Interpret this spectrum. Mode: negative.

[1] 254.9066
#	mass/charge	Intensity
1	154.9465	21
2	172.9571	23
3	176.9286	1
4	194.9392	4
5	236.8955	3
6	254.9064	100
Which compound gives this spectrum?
Reads as inorganic or metal-containing ion. The spectrum may be mixed. tR 1 s. Collision energy 30.

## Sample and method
Sample origin: Mus musculus
Instrument: Thermo Q Exactive HF-X Orbitrap
Preparation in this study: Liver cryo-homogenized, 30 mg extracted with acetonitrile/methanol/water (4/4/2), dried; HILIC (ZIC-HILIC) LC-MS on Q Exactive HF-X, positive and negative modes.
Run details: genotype: wild type; treatment: fed (control); material: Liver; method: HILIC negative mode; extract: acetonitrile/methanol/water 4/4/2
Title: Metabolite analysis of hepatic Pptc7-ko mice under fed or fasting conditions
